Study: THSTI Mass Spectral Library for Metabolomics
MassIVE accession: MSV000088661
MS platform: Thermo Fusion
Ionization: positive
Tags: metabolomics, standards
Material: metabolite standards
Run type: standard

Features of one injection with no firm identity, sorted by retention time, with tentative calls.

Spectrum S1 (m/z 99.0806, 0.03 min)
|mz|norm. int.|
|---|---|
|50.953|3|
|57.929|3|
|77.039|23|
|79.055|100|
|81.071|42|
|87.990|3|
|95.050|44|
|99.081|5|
Likely formula C6H10O ([M+H]+, ion C6H11O+).

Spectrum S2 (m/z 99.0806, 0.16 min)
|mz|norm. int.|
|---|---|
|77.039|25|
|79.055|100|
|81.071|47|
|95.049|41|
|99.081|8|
Likely formula C6H10O ([M+H]+, ion C6H11O+).

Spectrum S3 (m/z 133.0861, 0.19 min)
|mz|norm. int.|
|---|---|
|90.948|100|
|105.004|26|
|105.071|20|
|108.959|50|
Likely formula C6H12O3 ([M+H]+, ion C6H13O3+). Much of the strong signal is not assigned to this ion.

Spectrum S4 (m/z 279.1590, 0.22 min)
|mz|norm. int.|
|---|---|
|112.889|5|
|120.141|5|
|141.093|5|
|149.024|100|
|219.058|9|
Likely formula C16H22O4 ([M+H]+, ion C16H23O4+). Class: Benzene and substituted derivatives.
Peaks:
  m/z 149.024 C8H5O3+
Structure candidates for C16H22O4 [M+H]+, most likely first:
  Diisobutyl phthalate, CC(C)COC(=O)c1ccccc1C(=O)OCC(C)C, p=0.30
  Dibutyl phthalate, CCCCOC(=O)c1ccccc1C(=O)OCCCC, p=0.07
  Octyl hydrogen phthalate, CCCCCCCCOC(=O)c1ccccc1C(=O)O, p=0.06
  MEHP, CCCCC(CC)COC(=O)c1ccccc1C(=O)O, p=0.05
  other, p=0.52

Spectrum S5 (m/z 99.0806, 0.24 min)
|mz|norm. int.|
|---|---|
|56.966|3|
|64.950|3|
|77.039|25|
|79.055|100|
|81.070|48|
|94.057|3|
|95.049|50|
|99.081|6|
Likely formula C6H10O ([M+H]+, ion C6H11O+).

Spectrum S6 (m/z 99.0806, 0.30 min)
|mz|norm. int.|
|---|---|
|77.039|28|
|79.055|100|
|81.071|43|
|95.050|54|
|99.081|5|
Likely formula C6H10O ([M+H]+, ion C6H11O+).

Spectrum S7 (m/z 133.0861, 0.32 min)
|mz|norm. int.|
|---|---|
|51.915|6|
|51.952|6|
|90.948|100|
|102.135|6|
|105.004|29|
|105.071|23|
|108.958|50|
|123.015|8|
Likely formula C6H12O3 ([M+H]+, ion C6H13O3+). Much of the strong signal is not assigned to this ion.

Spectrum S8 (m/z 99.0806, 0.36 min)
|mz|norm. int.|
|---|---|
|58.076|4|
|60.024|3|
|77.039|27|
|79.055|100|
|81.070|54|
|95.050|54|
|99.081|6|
Likely formula C6H10O ([M+H]+, ion C6H11O+).

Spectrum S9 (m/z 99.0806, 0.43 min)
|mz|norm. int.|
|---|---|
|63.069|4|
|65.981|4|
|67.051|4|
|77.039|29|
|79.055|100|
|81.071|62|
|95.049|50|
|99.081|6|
Likely formula C6H10O ([M+H]+, ion C6H11O+).

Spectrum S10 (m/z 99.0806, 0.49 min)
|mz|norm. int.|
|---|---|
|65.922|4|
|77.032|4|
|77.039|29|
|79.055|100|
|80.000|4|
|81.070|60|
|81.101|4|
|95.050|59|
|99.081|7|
Likely formula C6H10O ([M+H]+, ion C6H11O+).

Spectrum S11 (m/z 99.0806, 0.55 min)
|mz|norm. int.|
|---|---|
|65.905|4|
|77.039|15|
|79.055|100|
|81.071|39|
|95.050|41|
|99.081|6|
Likely formula C6H10O ([M+H]+, ion C6H11O+).

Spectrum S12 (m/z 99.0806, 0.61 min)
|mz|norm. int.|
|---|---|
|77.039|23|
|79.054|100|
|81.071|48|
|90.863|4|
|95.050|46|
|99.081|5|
Likely formula C6H10O ([M+H]+, ion C6H11O+).

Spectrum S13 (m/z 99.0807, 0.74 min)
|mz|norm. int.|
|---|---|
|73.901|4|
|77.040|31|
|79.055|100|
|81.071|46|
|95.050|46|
Composition C6H11O+; not identified further. This scan alone may not settle the call.

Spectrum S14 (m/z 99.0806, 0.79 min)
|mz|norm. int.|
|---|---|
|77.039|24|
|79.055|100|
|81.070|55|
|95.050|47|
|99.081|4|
Likely formula C6H10O ([M+H]+, ion C6H11O+).

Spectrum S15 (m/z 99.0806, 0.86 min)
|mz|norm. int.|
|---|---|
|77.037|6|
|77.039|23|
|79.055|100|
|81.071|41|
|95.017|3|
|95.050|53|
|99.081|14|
Likely formula C6H10O ([M+H]+, ion C6H11O+).

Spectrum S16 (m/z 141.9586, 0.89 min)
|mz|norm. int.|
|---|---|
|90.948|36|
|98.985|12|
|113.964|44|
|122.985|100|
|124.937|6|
Likely inorganic or metal-containing ion.

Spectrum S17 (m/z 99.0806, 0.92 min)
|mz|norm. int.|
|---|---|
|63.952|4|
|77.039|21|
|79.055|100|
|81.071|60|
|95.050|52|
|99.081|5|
Likely formula C6H10O ([M+H]+, ion C6H11O+).

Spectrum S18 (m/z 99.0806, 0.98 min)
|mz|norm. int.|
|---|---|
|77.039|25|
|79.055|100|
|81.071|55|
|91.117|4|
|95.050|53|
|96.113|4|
Likely formula C6H10O ([M+H]+, ion C6H11O+).

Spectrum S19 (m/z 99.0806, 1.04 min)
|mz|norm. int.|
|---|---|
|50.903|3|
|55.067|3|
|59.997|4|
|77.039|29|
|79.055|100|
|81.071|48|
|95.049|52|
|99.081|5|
Likely formula C6H10O ([M+H]+, ion C6H11O+).

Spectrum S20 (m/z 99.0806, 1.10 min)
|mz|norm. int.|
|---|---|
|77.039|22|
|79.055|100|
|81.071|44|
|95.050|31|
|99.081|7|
Likely formula C6H10O ([M+H]+, ion C6H11O+).

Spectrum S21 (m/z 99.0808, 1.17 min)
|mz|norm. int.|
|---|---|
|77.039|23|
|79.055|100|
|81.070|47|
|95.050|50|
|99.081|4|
Likely formula C6H10O ([M+H]+, ion C6H11O+).

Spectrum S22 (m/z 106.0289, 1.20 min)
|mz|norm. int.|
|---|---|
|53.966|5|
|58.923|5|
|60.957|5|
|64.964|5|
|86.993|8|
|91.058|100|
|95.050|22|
Ion formula probably C6H4NO+. Another ion of the same compound would help confirm this. Much of the strong signal is not assigned to this ion.

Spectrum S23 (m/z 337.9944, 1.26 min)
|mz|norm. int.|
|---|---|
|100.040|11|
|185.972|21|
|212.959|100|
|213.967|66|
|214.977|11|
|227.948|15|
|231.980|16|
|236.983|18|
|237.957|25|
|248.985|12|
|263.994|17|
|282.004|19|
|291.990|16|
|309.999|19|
Likely inorganic or metal-containing ion.

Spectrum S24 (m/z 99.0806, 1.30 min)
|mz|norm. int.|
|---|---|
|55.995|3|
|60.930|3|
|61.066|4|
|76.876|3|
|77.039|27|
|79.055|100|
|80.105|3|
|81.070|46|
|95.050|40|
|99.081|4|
Likely formula C6H10O ([M+H]+, ion C6H11O+).

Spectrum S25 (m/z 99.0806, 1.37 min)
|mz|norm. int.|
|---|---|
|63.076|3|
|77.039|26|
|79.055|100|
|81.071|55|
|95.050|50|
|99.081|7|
Likely formula C6H10O ([M+H]+, ion C6H11O+).

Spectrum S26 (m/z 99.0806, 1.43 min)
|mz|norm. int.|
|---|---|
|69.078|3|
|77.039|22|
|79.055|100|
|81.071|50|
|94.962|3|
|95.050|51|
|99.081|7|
Likely formula C6H10O ([M+H]+, ion C6H11O+).

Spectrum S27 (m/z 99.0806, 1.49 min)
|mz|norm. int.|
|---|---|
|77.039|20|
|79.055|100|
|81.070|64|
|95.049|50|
Likely formula C6H10O ([M+H]+, ion C6H11O+).

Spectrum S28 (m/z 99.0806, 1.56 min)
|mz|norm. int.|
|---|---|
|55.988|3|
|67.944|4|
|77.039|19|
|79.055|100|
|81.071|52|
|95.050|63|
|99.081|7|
Likely formula C6H10O ([M+H]+, ion C6H11O+).

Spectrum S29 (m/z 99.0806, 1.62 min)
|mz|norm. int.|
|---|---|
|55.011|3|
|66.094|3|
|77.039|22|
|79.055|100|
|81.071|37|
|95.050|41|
Likely formula C6H10O ([M+H]+, ion C6H11O+).
